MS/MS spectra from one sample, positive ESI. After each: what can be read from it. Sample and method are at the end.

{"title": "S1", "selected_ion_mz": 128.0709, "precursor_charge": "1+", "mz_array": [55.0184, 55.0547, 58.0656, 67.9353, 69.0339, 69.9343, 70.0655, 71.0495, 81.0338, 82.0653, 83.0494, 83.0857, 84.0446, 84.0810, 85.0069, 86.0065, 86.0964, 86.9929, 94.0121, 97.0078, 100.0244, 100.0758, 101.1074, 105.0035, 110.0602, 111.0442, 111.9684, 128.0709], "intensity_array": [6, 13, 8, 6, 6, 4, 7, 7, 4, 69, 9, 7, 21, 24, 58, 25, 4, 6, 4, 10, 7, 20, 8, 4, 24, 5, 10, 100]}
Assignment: Best ion formula, uncertain: C6H10NO2+. It comes off at 258 s.
Assigned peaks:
  55.0184: C3H3O+ loss of C3H7NO
  55.0547: C4H7+ loss of C2H3NO2
  58.0656: C3H8N+ loss of C3H2O2
  69.0339: C4H5O+ loss of C2H5NO
  70.0655: C4H8N+ loss of C2H2O2
  71.0495: C4H7O+ loss of C2H3NO
  81.0338: C5H5O+ loss of CH5NO
  82.0653: C5H8N+ loss of CH2O2
  83.0494: C5H7O+ loss of CH3NO
  84.0446: C4H6NO+ loss of C2H4O
  84.0810: C5H10N+ loss of CO2
  100.0758: C5H10NO+ loss of CO
  110.0602: C6H8NO+ loss of H2O
  111.0442: C6H7O2+ loss of NH3
  128.0709: C6H10NO2+ precursor

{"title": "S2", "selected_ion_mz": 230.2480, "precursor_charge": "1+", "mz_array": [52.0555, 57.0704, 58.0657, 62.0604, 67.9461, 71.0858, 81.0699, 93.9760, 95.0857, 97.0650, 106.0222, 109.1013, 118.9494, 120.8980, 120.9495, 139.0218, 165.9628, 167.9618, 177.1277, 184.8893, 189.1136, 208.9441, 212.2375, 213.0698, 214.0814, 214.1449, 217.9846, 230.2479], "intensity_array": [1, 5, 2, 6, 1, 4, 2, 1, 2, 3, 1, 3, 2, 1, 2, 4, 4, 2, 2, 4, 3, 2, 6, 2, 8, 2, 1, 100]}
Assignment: Likely formula C14H31NO ([M+H]+, ion C14H32NO+). It comes off at 258 s.

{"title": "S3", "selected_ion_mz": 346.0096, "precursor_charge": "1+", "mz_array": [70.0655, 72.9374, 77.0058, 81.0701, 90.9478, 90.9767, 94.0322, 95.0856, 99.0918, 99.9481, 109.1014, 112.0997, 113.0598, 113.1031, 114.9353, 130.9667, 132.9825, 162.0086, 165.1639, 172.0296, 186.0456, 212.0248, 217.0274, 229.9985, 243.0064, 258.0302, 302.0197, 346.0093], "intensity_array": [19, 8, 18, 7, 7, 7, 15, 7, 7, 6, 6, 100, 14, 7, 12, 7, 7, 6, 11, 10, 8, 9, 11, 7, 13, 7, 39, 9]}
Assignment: Probably not a sample metabolite as such: iron adduct ion, FeC10H14N2O8+. This scan alone may not settle the call. It comes off at 258 s.

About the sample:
Organism: Homo sapiens
MS platform: Q Exactive
Study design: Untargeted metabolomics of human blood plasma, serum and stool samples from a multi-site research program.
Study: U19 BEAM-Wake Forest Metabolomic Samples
